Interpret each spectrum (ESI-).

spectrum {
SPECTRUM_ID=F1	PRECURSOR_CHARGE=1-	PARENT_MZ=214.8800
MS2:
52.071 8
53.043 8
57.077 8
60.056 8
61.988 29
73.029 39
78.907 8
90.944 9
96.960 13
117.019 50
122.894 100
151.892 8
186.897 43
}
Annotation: Reads as inorganic or metal-containing ion. A better scan would help confirm this. Elutes at 130 s. Energy setting: 35.

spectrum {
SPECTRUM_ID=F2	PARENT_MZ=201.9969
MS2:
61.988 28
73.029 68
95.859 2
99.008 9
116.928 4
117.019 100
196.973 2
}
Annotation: No confident match or formula. Elutes at 131 s. Energy setting: 35.

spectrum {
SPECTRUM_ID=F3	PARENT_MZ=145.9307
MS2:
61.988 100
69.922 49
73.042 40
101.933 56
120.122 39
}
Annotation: Reads as inorganic or metal-containing ion. Elutes at 129 s. Energy setting: 35.

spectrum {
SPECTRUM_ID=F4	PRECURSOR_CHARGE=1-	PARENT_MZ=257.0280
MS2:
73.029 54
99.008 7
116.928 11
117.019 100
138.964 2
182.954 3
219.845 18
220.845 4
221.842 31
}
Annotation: Reads as inorganic or metal-containing ion. Elutes at 131 s. Energy setting: 35.

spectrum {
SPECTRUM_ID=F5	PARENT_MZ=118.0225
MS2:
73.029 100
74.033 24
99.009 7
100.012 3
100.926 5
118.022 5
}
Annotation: Not annotated. Elutes at 130 s. Energy setting: 35.

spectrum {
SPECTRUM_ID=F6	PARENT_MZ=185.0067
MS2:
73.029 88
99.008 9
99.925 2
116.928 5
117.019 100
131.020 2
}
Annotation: Likely Succinic acid, O=C(O)CCC(=O)O (C4H6O4, [M-H+HCOONa]-). Another ion of the same compound would help confirm this. Elutes at 130 s. Energy setting: 35.

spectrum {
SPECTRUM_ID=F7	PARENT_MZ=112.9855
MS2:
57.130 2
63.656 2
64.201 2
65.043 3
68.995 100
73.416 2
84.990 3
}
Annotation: Neutral losses: CO2 to 68.995. [M-H]- of C2HF3O2; best candidate, uncertain: Trifluoroacetic acid, O=C(O)C(F)(F)F. Likely class: Carboxylic acids and derivatives. Elutes at 131 s. Energy setting: 35.
Possible structures for C2HF3O2 [M-H]- (probability): Trifluoroacetic acid, O=C(O)C(F)(F)F 0.60; not listed 0.40

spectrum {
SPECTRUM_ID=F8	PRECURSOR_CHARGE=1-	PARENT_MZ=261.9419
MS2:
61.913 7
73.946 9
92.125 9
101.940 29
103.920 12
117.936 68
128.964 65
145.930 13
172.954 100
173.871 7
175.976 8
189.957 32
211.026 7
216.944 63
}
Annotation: Reads as inorganic or metal-containing ion. Elutes at 130 s. Energy setting: 35.

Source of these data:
Organism: Vibrio cholerae
Acquired on: Thermo Fusion Orbitrap
Study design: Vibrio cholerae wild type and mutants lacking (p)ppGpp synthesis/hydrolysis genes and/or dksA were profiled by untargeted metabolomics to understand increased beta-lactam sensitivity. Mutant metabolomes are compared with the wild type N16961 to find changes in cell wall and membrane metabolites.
Material: bacterial cells
Method: rp neg
Strain: N16961 background
Sample: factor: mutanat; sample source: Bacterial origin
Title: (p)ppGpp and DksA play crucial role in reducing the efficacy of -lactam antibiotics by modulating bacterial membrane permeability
